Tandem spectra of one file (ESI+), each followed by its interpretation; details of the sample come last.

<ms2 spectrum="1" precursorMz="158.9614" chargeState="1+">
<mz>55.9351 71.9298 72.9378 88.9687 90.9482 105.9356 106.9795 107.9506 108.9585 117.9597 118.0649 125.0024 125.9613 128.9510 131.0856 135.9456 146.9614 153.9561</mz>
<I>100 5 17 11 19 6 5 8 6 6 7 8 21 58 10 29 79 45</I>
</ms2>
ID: Likely inorganic or metal-containing ion. RT 8.0 min.

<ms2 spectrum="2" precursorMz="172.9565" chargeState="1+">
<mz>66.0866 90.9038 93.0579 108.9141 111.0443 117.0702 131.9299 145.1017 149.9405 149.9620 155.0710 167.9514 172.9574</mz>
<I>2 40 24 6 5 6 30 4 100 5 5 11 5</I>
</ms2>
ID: Likely inorganic or metal-containing ion. RT 8.0 min.

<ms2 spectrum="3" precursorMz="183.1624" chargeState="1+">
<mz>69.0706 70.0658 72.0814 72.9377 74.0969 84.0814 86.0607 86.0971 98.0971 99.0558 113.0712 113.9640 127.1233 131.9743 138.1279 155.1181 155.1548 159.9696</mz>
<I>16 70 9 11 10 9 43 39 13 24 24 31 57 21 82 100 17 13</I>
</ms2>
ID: By mass alone: 155.1548 C9H19N2+, 138.1279 C9H16N+, 127.1233 C7H15N2+, 98.0971 C6H12N+, 74.0969 C4H12N+, 72.0814 C4H10N+. RT 8.0 min.

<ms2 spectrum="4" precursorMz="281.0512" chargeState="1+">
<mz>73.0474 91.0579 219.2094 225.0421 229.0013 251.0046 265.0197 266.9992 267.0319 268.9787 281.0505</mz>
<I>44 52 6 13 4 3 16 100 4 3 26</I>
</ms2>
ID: Likely siloxane background ion. RT 8.0 min.

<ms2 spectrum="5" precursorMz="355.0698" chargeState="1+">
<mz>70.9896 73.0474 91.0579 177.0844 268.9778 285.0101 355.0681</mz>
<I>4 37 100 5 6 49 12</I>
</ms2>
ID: Likely siloxane background ion. RT 8.0 min.

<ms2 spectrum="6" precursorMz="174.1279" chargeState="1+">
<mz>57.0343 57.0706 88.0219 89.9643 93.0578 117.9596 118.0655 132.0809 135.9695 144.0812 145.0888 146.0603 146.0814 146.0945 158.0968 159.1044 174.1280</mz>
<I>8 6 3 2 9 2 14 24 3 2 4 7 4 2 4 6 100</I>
<ann>"" "C4H9+ loss of C8H7N" "" "" "C6H7N+•" "" "C8H8N+ loss of C4H8" "C9H10N+ loss of C3H6" "" "C10H10N+ loss of C2H6" "C10H11N+•" "" "" "" "C11H12N+ loss of CH4" "C11H13N+•" "precursor"</ann>
</ms2>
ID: Likely 2,2,4-Trimethyl-1,2-dihydroquinoline, CC1=CC(C)(C)Nc2ccccc21 or a close isomer (C12H15N, [M+H]+). RT 8.1 min.
Structure candidates for C12H15N [M+H]+, most likely first: 2,2,4-Trimethyl-1,2-dihydroquinoline, CC1=CC(C)(C)Nc2ccccc21 (0.37); not listed (0.63)

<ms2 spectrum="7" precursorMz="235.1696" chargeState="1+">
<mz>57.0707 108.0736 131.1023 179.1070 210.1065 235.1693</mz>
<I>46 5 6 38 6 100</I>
<ann>"C4H9+ loss of C11H14O2" "" "" "C11H15O2+ loss of C4H8" "" "precursor"</ann>
</ms2>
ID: Ion C15H23O2+, likely [M+H]+ of C15H22O2; structure open. RT 8.1 min.
Structure candidates for C15H22O2 [M+H]+, most likely first: 3,5-Ditert-butyl-4-hydroxybenzaldehyde, CC(C)(C)c1cc(C=O)cc(C(C)(C)C)c1O (0.39); 3,5-Di-tert-butylsalicylaldehyde, CC(C)(C)c1cc(C=O)c(O)c(C(C)(C)C)c1 (0.04); not listed (0.57)

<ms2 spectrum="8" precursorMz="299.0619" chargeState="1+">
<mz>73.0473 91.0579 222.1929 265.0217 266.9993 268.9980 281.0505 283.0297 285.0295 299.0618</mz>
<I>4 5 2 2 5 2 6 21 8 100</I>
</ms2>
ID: Likely metal adduct ion. RT 8.1 min.

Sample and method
Sample origin: Bacillus subtilis
Study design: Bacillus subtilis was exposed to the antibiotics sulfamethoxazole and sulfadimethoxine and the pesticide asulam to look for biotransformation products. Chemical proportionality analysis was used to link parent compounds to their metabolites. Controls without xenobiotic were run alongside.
Treatment: untreated control
Title: ChemProp2-Xenobiotic Metabolism
Repository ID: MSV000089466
